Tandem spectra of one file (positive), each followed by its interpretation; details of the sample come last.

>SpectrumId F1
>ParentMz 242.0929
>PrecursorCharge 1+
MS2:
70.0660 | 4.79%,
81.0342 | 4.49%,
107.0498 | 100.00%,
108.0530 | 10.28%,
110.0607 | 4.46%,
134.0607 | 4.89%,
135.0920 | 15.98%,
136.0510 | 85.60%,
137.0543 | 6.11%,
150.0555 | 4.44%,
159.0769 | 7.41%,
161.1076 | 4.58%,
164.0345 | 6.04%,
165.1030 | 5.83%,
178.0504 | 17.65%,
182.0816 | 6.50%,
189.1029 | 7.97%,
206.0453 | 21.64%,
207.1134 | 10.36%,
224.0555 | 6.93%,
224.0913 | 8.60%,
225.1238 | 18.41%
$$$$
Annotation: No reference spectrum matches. Formula candidates: C13H12N3O2+, score 0.62. If right, neutral C13H11N3O2, [M+H]+. Assuming C13H12N3O2+: fragments: 150.0555 C8H8NO2+, 136.0510 C6H6N3O+, 134.0607 C8H8NO+, 110.0607 C6H8NO+, 107.0498 C7H7O+, 81.0342 C5H5O+. Observed at 1.9 min.

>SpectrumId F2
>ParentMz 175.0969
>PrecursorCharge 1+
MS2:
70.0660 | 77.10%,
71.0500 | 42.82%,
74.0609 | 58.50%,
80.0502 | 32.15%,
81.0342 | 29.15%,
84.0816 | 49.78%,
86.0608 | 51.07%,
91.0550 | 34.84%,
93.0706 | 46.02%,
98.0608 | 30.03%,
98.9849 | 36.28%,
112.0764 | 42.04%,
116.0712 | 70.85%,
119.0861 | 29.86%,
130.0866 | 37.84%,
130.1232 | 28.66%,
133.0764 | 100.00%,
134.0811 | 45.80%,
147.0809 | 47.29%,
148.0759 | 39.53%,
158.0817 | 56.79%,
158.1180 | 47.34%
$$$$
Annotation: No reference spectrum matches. No confident formula. Low-mass fragments fit 133.0764 C8H9N2+, 130.0866 C6H12NO2+, 116.0712 C5H10NO2+, 112.0764 C6H10NO+, 98.0608 C5H8NO+, 84.0816 C5H10N+, 80.0502 C5H6N+, 70.0660 C4H8N+. Observed at 1.9 min.

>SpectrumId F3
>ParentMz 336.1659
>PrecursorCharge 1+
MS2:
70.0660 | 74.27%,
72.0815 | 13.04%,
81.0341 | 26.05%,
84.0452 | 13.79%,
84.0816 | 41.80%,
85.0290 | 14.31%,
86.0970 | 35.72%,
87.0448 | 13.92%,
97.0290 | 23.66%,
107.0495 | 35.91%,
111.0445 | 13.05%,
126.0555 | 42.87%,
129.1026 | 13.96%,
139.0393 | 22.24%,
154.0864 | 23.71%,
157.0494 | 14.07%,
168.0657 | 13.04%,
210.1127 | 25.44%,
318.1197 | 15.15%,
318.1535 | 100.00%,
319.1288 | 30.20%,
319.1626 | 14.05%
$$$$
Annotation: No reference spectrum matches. No confident formula. Low-mass fragments fit 129.1026 C6H13N2O+, 126.0555 C6H8NO2+, 111.0445 C6H7O2+, 107.0495 C7H7O+, 97.0290 C5H5O2+, 87.0448 C4H7O2+, 86.0970 C5H12N+, 85.0290 C4H5O2+, 84.0816 C5H10N+, 84.0452 C4H6NO+, 81.0341 C5H5O+, 72.0815 C4H10N+. Observed at 1.9 min.

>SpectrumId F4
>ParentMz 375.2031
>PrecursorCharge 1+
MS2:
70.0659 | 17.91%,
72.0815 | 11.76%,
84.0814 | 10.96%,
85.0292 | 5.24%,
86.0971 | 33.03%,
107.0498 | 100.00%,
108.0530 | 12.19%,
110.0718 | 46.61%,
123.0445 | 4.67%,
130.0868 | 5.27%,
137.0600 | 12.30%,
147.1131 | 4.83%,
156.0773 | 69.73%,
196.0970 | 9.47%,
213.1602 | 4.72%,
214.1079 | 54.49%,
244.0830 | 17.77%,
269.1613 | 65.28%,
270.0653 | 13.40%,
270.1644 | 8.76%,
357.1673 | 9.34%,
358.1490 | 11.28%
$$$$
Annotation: Best ion formula, uncertain: C19H27N4O4+. Estimated probability 0.53. Observed at 1.9 min.
Assigned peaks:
- 269.1613 C12H21N4O3+ (C7H6O lost)
- 214.1079 C10H16NO4+ (C9H11N3 lost)
- 213.1602 C11H21N2O2+ (C8H6N2O2 lost)
- 196.0970 C10H14NO3+ (C9H13N3O lost)
- 156.0773 C6H10N3O2+
- 147.1131 C6H15N2O2+
- 137.0600 C8H9O2+
- 130.0868 C6H12NO2+
- 123.0445 C7H7O2+
- 110.0718 C5H8N3+
- 107.0498 C7H7O+
- 86.0971 C5H12N+
- 85.0292 C4H5O2+
- 84.0814 C5H10N+
- 72.0815 C4H10N+
- 70.0659 C4H8N+

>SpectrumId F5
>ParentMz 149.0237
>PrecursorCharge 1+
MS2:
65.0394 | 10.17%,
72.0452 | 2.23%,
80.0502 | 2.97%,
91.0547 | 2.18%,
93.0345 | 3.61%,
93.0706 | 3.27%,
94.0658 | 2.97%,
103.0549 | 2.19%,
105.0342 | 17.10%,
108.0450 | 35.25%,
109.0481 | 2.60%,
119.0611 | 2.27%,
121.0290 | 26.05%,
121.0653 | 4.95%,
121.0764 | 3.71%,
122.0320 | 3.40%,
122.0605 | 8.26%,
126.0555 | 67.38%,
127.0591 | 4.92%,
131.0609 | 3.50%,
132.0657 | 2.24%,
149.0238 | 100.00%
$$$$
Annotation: Best ion formula, uncertain: C8H5O3+. Possibly formed in the source. Observed at 1.9 min.

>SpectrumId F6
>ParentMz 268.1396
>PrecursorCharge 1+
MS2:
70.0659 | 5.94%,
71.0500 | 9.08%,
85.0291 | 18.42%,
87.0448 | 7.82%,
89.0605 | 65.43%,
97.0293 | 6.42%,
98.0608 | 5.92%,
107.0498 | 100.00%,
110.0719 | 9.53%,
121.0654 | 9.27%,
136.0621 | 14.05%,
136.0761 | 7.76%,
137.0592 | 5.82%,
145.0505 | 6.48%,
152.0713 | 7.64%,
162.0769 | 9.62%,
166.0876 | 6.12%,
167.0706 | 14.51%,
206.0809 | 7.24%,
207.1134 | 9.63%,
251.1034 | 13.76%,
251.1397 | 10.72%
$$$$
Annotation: Best ion formula, uncertain: C10H22NO7+. This spectrum alone may not be enough to confirm it. Estimated probability 0.71. Observed at 2.0 min.
Assigned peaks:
- 167.0706 C9H11O3+ (CH11NO4 lost)
- 166.0876 C9H12NO2+ (CH10O5 lost)
- 162.0769 C6H12NO4+ (C4H10O3 lost)
- 152.0713 C8H10NO2+ (C2H12O5 lost)
- 145.0505 C6H9O4+ (C4H13NO3 lost)
- 121.0654 C8H9O+ (C2H13NO6 lost)
- 107.0498 C7H7O+ (C3H15NO6 lost)
- 97.0293 C5H5O2+ (C5H17NO5 lost)
- 89.0605 C4H9O2+ (C6H13NO5 lost)
- 87.0448 C4H7O2+ (C6H15NO5 lost)
- 85.0291 C4H5O2+ (C6H17NO5 lost)
- 71.0500 C4H7O+ (C6H15NO6 lost)

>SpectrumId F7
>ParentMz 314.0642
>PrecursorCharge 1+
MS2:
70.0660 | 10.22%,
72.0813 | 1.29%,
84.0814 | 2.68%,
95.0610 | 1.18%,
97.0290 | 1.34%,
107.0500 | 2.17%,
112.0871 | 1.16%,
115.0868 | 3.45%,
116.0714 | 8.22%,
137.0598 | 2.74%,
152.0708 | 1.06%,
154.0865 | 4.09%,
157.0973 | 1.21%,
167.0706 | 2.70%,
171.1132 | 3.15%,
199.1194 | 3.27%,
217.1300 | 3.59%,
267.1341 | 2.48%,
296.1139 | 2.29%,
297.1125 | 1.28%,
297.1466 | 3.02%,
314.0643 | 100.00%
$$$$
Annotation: Best ion formula, uncertain: C11H17KNO7+. This ion alone may not settle the call. Estimated probability 0.84. Observed at 2.0 min.
Assigned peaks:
- 314.0643 C11H17KNO7+ (precursor)
- 167.0706 C9H11O3+ (C2H6KNO4 lost)
- 154.0865 C8H12NO2+ (C3H5KO5 lost)
- 152.0708 C8H10NO2+ (C3H7KO5 lost)
- 137.0598 C8H9O2+ (C3H8KNO5 lost)
- 116.0714 C5H10NO2+ (C6H7KO5 lost)
- 107.0500 C7H7O+
- 97.0290 C5H5O2+
- 84.0814 C5H10N+
- 72.0813 C4H10N+
- 70.0660 C4H8N+

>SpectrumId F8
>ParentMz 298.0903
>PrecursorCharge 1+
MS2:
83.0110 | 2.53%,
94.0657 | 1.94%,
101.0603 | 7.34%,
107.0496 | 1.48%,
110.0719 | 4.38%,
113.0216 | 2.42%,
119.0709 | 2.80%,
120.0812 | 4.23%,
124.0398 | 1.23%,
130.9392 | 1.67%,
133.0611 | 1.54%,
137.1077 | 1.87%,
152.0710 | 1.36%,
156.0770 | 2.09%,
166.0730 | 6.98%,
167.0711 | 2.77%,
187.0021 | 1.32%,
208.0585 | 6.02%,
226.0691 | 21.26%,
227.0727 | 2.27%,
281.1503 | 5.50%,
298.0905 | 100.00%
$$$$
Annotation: C11H17NNaO7+; most likely C11H17NO7 as [M+Na]+. No structure assigned. Estimated probability 0.88. Observed at 2.0 min.
Ranked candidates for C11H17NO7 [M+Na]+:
- CC(O)=NC1C2OCC(O2)C(O)C1OC(C)C(=O)O 32%
- CC(=O)NC1C2COC(O2)C(O)C1OC(C)C(=O)O 7%
- C=CC(=O)N(C(C)=O)C1C(O)OC(CO)C(O)C1O 3%
- other 58%
Assigned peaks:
- 298.0905 C11H17NNaO7+ (precursor)
- 226.0691 C8H13NNaO5+ (C3H4O2 lost)
- 208.0585 C8H11NNaO4+ (C3H6O3 lost)
- 167.0711 C9H11O3+ (C2H6NNaO4 lost)
- 152.0710 C8H10NO2+ (C3H7NaO5 lost)
- 124.0398 C6H6NO2+ (C5H11NaO5 lost)
- 120.0812 C8H10N+ (C3H7NaO7 lost)
- 119.0709 C5H11O3+ (C6H6NNaO4 lost)
- 113.0216 C3H6NaO3+ (C8H11NO4 lost)
- 107.0496 C7H7O+ (C4H10NNaO6 lost)
- 101.0603 C5H9O2+ (C6H8NNaO5 lost)
- 94.0657 C6H8N+
- 83.0110 C2H4NaO2+

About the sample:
Organism: Cyrtopodium glutiniferum
Acquired on: Q Exactive Plus
Preparation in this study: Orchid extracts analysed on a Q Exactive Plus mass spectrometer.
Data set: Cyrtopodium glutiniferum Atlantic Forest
